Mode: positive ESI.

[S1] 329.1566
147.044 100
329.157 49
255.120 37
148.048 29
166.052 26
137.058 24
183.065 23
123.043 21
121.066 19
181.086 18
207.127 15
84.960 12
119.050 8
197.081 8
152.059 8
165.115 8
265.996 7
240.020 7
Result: C14H26NaO7+; most likely C14H26O7 as [M+Na]+. No structure assigned. This scan alone may not settle the call. tR 2.5 min.
Annotated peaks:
  119.050: C8H7O+
  123.043: C7H7O2+
  137.058: C6H10NaO2+ loss of C8H16O5
  147.044: C9H7O2+ loss of C5H19NaO5
  255.120: C11H20NaO5+ loss of C3H6O2
  329.157: C14H26NaO7+ precursor

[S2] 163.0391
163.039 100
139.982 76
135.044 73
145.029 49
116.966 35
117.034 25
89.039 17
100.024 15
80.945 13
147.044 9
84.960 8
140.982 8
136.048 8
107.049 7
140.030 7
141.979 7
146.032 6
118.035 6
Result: Ion formula probably C9H7O3+. tR 2.5 min.

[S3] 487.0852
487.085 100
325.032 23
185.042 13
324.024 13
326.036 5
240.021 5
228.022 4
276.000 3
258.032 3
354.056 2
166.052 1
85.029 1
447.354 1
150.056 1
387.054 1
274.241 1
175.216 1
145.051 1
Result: Tentatively Hyperoside, O=c1c(OC2OC(CO)C(O)C(O)C2O)c(-c2ccc(O)c(O)c2)oc2cc(O)cc(O)c12 or a related isomer (C21H20O12, [M+Na]+). Class: Flavonoids. tR 2.6 min.
Structure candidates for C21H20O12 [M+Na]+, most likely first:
  Hyperoside, O=c1c(OC2OC(CO)C(O)C(O)C2O)c(-c2ccc(O)c(O)c2)oc2cc(O)cc(O)c12 60%
  Isoquercitroside, O=c1c(OC2OC(C(O)CO)C(O)C2O)c(-c2ccc(O)c(O)c2)oc2cc(O)cc(O)c12 8%
  not listed 32%
Annotated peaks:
  85.029: C4H5O2+
  185.042: C6H10NaO5+
  324.024: C15H9NaO7+•
  325.032: C15H10NaO7+ loss of C6H10O5
  487.085: C21H20NaO12+ precursor

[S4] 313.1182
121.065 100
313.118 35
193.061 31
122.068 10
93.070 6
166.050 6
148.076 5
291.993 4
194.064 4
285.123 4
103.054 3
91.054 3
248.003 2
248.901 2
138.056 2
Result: C17H17N2O4+; most likely C17H16N2O4 as [M+H]+. No structure assigned. This scan alone may not settle the call. tR 2.6 min.
Structure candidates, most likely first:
  O=C1COc2cc(C(=O)NC3CCCc4occc43)ccc2N1 as [M+H]+ 9%
  Miraxanthin-III, O=C(O)C1=CC(=CC=NCCc2ccc(O)cc2)CC(C(=O)O)N1 as [M+H-H2O]+ 4%
  O=C(C=Cc1ccc([N+](=O)[O-])cc1)NCCc1ccc(O)cc1 as [M+H]+ 3%
  not listed 84%
Annotated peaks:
  93.070: C7H9+
  121.065: C8H9O+ loss of C9H8N2O3
  148.076: C9H10NO+ loss of C8H7NO3
  166.050: C8H8NO3+ loss of C9H9NO
  193.061: C9H9N2O3+ loss of C8H8O
  313.118: C17H17N2O4+ precursor

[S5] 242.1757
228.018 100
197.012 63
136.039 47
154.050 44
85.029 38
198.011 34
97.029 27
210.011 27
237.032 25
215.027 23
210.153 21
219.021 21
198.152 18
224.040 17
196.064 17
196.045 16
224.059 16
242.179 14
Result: Ion formula probably C13H24NO3+. This scan alone may not settle the call. Some main peaks are unassigned, so the spectrum may be mixed. tR 2.5 min.

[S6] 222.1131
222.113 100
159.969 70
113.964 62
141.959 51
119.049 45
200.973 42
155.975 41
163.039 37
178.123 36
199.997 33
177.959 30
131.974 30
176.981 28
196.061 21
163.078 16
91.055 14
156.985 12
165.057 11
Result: The ion is C12H16NO3+. This scan alone may not settle the call. Some main peaks are unassigned, so the spectrum may be mixed. tR 2.6 min.

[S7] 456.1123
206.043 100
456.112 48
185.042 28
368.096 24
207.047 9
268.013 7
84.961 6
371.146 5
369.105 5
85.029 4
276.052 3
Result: Ion formula probably C17H23NNaO12+. Another ion of the same compound would help confirm this. tR 2.5 min.
Annotated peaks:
  85.029: C4H5O2+
  185.042: C6H10NaO5+
  206.043: C8H9NNaO4+
  456.112: C17H23NNaO12+ precursor

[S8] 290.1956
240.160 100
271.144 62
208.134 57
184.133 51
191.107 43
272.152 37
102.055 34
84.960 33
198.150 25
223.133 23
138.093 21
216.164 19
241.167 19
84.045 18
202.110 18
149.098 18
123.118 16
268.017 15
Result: C14H28NO5+; most likely C14H27NO5 as [M+H]+. No structure assigned. This scan alone may not settle the call. tR 2.7 min.
Annotated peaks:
  84.045: C4H6NO+
  102.055: C4H8NO2+ loss of C10H20O3
  184.133: C10H18NO2+ loss of C4H10O3
  191.107: C12H15O2+ loss of C2H13NO3
  198.150: C11H20NO2+ loss of C3H8O3
  208.134: C12H18NO2+ loss of C2H10O3
  223.133: C13H19O3+ loss of CH9NO2
  240.160: C13H22NO3+ loss of CH6O2

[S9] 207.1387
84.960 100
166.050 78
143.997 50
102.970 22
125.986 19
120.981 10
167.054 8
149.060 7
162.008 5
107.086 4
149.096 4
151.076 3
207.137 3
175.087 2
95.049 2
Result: The ion is C13H19O2+. This scan alone may not settle the call. Some main peaks are unassigned, so the spectrum may be mixed. tR 2.7 min.

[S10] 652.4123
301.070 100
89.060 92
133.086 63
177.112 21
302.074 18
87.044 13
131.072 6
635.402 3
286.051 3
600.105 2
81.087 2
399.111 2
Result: The ion is C28H62NO15+. Class: Organooxygen compounds. tR 2.5 min.
Annotated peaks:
  87.044: C4H7O2+
  89.060: C4H9O2+
  131.072: C6H11O3+
  133.086: C6H13O3+
  177.112: C8H17O4+

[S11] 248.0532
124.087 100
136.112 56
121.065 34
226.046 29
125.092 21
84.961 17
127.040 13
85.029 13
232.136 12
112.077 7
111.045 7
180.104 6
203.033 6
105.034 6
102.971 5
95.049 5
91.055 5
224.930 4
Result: The ion is C10H11NNaO5+. Another ion of the same compound would help confirm this. Some main peaks are unassigned, so the spectrum may be mixed. tR 2.6 min.

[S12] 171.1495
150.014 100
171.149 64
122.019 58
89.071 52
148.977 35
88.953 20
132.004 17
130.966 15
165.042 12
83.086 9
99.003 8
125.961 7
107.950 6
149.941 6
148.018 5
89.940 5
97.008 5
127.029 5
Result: Ion formula probably C9H19N2O+. This spectrum alone may not be enough to confirm it. Some main peaks are unassigned, so the spectrum may be mixed. tR 2.6 min.

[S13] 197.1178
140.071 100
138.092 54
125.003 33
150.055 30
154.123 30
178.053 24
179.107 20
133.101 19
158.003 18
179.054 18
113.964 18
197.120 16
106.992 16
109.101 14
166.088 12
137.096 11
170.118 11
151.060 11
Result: C11H17O3+; most likely C11H16O3 as [M+H]+. No structure assigned. Some main peaks are unassigned, so the spectrum may be mixed. tR 2.7 min.

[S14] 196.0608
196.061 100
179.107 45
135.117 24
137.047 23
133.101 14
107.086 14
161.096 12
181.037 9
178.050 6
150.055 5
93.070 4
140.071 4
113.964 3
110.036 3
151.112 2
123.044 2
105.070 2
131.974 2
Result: C9H10NO4+; most likely C9H9NO4 as [M+H]+. No structure assigned. tR 2.5 min.

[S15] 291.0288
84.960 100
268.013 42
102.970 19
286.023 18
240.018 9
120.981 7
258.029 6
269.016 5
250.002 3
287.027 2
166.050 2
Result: Reads as calcium adduct ion (CaC11H11N2O5+). tR 2.6 min.

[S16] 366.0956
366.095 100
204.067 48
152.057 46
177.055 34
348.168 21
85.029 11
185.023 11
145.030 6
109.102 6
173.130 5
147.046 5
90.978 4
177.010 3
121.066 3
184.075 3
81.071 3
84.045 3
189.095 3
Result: C18H17NNaO6+; most likely C18H17NO6 as [M+Na]+. No structure assigned. This scan alone may not settle the call. tR 2.5 min.
Structure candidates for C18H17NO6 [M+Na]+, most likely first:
  O=C(C=Cc1ccc(O)c(O)c1)NC(Cc1ccc(O)cc1)C(=O)O 27%
  not listed 73%
Annotated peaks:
  81.071: C6H9+
  84.045: C4H6NO+
  85.029: C4H5O2+
  109.102: C8H13+
  177.055: C10H9O3+ loss of C8H8NNaO3
  184.075: C12H10NO+ loss of C6H7NaO5
  204.067: C11H10NO3+ loss of C7H7NaO3
  366.095: C18H17NNaO6+ precursor

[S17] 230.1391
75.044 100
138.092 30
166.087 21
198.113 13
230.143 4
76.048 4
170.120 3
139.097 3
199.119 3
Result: C11H20NO4+; most likely C11H19NO4 as [M+H]+. No structure assigned. tR 2.6 min.
Annotated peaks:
  75.044: C3H7O2+ loss of C8H13NO2
  138.092: C8H12NO+ loss of C3H8O3
  166.087: C9H12NO2+ loss of C2H8O2
  198.113: C10H16NO3+ loss of CH4O

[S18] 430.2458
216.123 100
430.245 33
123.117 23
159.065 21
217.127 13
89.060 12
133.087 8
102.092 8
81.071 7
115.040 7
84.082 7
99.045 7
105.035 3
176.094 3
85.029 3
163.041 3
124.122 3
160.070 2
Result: Likely COC(=O)CCC(=O)OCCN1C(C)(C)CC(OC(=O)CCC(=O)OC)CC1(C)C (C21H35NO8, [M+H]+). Class: Carboxylic acids and derivatives. tR 2.6 min.
Structure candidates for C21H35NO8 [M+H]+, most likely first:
  COC(=O)CCC(=O)OCCN1C(C)(C)CC(OC(=O)CCC(=O)OC)CC1(C)C 77%
  not listed 23%
Annotated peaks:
  81.071: C6H9+
  84.082: C5H10N+ tetrahydropyridinium (piperidine type)
  89.060: C4H9O2+
  99.045: C5H7O2+
  102.092: C5H12NO+
  115.040: C5H7O3+
  123.117: C9H15+
  159.065: C7H11O4+
  216.123: C10H18NO4+
  430.245: C21H36NO8+ precursor

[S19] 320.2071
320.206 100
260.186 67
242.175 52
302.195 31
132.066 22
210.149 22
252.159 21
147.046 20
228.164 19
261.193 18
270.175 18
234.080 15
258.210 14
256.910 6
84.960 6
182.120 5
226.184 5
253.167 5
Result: C15H30NO6+; most likely C15H29NO6 as [M+H]+. No structure assigned. tR 2.5 min.
Annotated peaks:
  132.066: C5H10NO3+ loss of C10H20O3
  210.149: C12H20NO2+ loss of C3H10O4
  242.175: C13H24NO3+ loss of C2H6O3
  252.159: C14H22NO3+ loss of CH8O3
  260.186: C13H26NO4+ loss of C2H4O2
  302.195: C15H28NO5+ loss of H2O
  320.206: C15H30NO6+ precursor

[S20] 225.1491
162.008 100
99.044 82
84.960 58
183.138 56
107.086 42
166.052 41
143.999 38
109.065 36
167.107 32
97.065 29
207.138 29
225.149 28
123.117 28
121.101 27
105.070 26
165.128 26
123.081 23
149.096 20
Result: C13H21O3+; most likely C13H20O3 as [M+H]+. No structure assigned. tR 2.7 min.
Annotated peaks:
  97.065: C6H9O+ loss of C7H12O2
  99.044: C5H7O2+ loss of C8H14O
  105.070: C8H9+ loss of C5H12O3
  107.086: C8H11+ loss of C5H10O3
  109.065: C7H9O+ loss of C6H12O2
  121.101: C9H13+ loss of C4H8O3
  123.081: C8H11O+ loss of C5H10O2
  123.117: C9H15+ loss of C4H6O3
  149.096: C10H13O+ loss of C3H8O2
  165.128: C11H17O+ loss of C2H4O2
  167.107: C10H15O2+ loss of C3H6O
  183.138: C11H19O2+ loss of C2H2O
  207.138: C13H19O2+ loss of H2O
  225.149: C13H21O3+ precursor

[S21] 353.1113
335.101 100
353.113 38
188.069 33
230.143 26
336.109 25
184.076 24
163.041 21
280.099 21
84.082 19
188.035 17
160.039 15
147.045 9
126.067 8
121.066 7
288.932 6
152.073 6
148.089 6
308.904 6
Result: Precursor loses H2O to 335.101. By mass alone: 121.066 C8H9O+, 84.082 C5H10N+. Often a marker: 84.082 (lysine or pipecolate immonium); isomers are possible. Tentative formulas, best first: C19H17N2O5+ 0.20. tR 2.6 min.

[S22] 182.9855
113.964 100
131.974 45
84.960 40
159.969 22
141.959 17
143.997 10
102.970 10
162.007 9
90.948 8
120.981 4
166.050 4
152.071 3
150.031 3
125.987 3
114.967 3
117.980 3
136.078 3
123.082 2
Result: Reads as inorganic or metal-containing ion. tR 2.5 min.

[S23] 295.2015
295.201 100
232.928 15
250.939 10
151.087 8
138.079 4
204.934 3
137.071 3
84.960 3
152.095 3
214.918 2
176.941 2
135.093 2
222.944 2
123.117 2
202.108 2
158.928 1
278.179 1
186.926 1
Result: By mass alone: 123.117 C9H15+. tR 2.7 min.

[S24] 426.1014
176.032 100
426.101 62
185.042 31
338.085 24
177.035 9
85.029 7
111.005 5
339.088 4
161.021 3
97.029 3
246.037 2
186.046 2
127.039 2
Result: C16H21NNaO11+; most likely C16H21NO11 as [M+Na]+. No structure assigned. tR 2.6 min.
Annotated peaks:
  85.029: C4H5O2+
  111.005: C3H4NaO3+
  176.032: C7H7NNaO3+
  185.042: C6H10NaO5+
  338.085: C13H17NNaO8+ loss of C3H4O3
  426.101: C16H21NNaO11+ precursor

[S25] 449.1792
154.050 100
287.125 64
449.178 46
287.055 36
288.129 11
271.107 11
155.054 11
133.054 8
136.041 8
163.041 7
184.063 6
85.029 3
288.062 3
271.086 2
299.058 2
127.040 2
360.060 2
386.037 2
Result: The ion is C21H30NaO9+. This scan alone may not settle the call. tR 2.5 min.

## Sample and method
Source: Zea mays
Mass spectrometer: Q-Exactive
Preparation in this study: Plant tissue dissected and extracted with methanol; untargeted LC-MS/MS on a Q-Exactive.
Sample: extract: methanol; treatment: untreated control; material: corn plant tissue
Data set: Corn-Bacillus Interaction V
